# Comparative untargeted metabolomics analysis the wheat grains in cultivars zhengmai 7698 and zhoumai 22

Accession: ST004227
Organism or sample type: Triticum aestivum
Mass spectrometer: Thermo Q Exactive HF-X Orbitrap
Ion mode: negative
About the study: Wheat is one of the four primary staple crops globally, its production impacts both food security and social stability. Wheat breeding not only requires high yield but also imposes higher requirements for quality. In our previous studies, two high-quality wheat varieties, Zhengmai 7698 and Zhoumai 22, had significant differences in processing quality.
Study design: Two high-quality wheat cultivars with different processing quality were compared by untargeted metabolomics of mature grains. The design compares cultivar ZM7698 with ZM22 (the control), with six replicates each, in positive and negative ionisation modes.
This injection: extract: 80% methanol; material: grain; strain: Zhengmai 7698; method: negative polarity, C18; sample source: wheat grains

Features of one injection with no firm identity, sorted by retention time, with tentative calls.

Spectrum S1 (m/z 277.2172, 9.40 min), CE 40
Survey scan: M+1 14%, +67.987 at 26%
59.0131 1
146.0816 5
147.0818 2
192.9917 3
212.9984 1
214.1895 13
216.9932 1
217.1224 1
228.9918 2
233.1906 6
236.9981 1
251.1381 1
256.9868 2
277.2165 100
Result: The ion is C18H29O2-. This scan alone may not settle the call.

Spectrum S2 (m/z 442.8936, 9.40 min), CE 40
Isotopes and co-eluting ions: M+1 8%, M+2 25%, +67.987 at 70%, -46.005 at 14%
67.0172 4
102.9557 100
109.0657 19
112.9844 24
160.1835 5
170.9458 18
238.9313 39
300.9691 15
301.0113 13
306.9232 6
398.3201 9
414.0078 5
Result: Likely inorganic or metal-containing ion. This scan alone may not settle the call. Estimated probability 0.78.

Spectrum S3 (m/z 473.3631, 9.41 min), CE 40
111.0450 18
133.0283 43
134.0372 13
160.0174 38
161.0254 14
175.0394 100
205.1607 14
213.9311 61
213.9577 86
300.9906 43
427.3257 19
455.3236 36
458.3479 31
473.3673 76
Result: [M-H]- of C30H50O4; a weak lead is icosyl (E)-3-(4-hydroxy-3-methoxyphenyl)prop-2-enoate, CCCCCCCCCCCCCCCCCCCCOC(=O)C=Cc1ccc(O)c(OC)c1 or something close to it. The spectrum may be mixed.

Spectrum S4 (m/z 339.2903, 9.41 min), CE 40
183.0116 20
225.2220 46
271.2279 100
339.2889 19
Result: Likely formula C21H40O3 ([M-H]-, ion C21H39O3-). The spectrum may be mixed.

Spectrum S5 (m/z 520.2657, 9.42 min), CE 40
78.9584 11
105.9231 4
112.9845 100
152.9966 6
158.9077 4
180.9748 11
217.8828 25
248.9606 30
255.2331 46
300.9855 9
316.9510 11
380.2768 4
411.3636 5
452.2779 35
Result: Tentative composition C22H44NNaO9P-. This ion alone may not settle the call. The spectrum may be mixed.

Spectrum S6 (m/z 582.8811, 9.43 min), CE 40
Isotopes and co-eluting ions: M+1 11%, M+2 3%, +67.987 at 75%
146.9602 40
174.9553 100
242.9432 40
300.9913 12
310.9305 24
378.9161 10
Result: Likely inorganic or metal-containing ion. Estimated probability 0.80.

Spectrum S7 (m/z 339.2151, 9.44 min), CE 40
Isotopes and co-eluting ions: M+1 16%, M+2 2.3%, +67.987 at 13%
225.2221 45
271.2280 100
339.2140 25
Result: The ion is C17H32NaO5-. This ion alone may not settle the call.

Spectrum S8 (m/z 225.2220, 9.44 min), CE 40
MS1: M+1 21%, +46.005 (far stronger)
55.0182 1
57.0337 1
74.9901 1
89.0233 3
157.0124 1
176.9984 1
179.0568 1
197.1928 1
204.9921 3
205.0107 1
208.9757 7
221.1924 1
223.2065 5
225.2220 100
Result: The ion is C15H29O-. This ion alone may not settle the call.

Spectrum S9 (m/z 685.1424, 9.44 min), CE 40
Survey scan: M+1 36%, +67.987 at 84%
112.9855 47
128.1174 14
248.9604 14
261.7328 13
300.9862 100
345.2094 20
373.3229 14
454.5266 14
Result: Likely inorganic or metal-containing ion. This scan alone may not settle the call. Estimated probability 0.78.

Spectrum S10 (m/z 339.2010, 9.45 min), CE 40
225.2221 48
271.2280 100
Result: Tentative composition C19H31O3S-. This scan alone may not settle the call. The spectrum may be mixed.

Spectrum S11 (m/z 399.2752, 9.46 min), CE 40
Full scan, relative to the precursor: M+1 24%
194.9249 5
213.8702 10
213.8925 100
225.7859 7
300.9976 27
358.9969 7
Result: Tentative composition C22H39O6-. Some main peaks are unassigned, so the spectrum may be mixed.

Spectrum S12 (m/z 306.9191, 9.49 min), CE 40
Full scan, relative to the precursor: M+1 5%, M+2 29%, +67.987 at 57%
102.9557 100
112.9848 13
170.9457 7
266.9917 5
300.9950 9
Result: Likely inorganic or metal-containing ion. Estimated probability 0.80.

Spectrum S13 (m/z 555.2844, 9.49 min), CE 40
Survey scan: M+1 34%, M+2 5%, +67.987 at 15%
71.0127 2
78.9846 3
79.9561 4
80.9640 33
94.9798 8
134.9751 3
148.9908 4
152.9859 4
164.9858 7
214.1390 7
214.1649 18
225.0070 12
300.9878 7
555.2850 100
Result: No confident match or formula.

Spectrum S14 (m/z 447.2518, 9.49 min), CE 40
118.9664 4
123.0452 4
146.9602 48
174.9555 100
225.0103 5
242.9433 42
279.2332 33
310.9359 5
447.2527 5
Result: Likely formula C22H41O7P ([M-H]-, ion C22H40O7P-). Some main peaks are unassigned, so the spectrum may be mixed. The spectrum may be mixed.

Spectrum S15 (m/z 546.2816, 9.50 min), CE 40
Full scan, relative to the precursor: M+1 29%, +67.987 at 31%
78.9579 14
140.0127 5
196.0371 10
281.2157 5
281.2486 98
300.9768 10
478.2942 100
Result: Tentative composition C24H46NNaO9P-. This ion alone may not settle the call.

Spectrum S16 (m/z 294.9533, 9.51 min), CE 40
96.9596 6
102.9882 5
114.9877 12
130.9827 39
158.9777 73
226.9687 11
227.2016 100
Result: Likely inorganic or metal-containing ion. This scan alone may not settle the call. Estimated probability 0.78. The spectrum may be mixed.

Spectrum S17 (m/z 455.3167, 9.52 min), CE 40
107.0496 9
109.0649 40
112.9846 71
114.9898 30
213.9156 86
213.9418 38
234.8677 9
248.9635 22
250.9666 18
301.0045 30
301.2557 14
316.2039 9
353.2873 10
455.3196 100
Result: Not annotated. The spectrum may be mixed.

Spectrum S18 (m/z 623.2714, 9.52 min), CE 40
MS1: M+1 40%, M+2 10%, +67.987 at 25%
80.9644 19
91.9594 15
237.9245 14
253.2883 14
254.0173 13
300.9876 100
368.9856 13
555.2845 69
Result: Tentative composition C26H48NaO13S-. This ion alone may not settle the call.

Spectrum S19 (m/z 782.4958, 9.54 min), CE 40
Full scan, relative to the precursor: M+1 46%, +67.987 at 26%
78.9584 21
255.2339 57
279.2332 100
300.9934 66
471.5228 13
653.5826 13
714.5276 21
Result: Tentative composition C42H73NO10P-.

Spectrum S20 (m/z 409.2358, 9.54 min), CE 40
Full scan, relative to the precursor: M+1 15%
78.9578 38 O3P-
96.9693 5 H2O4P-
152.9948 100 C3H6O5P-
171.0068 4
300.9928 8
409.2350 24 precursor
Result: Probably LPA 16:0, C19H39O7P, as [M-H]-. Estimated probability 0.83.

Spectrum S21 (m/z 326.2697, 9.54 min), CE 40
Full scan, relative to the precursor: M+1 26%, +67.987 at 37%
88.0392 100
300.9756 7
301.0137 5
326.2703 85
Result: Ranked ion formulas (unconfirmed): C19H36NO3- (score 0.79, explains 55%). The first would be C19H37NO3 as [M-H]-.

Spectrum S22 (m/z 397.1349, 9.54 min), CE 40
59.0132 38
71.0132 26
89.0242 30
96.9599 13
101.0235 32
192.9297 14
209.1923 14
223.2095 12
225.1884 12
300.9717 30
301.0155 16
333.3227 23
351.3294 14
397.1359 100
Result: Likely formula C15H26O12 ([M-H]-, ion C15H25O12-). The spectrum may be mixed.

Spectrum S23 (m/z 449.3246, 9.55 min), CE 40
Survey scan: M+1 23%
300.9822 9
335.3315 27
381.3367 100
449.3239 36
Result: Tentative composition C25H46NaO5-. This ion alone may not settle the call.

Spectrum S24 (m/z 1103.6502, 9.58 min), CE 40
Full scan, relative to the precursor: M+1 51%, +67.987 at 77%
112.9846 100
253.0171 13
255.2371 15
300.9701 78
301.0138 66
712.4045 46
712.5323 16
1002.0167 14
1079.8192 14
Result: Tentative composition C60H95O18-. This scan alone may not settle the call.

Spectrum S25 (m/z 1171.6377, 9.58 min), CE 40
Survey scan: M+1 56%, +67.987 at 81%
82.8957 9
112.9843 100 C2H2NaO4-
180.9744 24
286.1809 10
300.9631 25 C4H6NaO14-
301.0066 70
391.7577 9
713.3734 30
1078.6440 10
Result: Tentative composition C61H96NaO20-. This ion alone may not settle the call. Estimated probability 0.77.

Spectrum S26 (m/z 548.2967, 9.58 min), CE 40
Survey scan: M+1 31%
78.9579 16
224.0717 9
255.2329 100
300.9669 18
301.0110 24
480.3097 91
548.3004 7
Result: Tentative composition C24H48NNaO9P-. This ion alone may not settle the call.

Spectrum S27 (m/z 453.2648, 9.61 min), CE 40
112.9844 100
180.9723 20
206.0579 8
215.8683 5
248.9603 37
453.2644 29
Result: Likely formula C28H38O5 ([M-H]-, ion C28H37O5-). Some main peaks are unassigned, so the spectrum may be mixed. The spectrum may be mixed.

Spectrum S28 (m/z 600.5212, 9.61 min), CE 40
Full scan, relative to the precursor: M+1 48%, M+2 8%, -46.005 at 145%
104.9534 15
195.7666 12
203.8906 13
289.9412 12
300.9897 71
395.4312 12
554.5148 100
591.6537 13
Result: Tentative composition C35H70NO6-. Some main peaks are unassigned, so the spectrum may be mixed.

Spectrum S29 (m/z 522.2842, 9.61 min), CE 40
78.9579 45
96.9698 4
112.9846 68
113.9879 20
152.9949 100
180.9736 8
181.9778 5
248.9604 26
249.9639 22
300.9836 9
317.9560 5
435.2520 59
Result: The ion is C24H45NO9P-. The spectrum may be mixed.
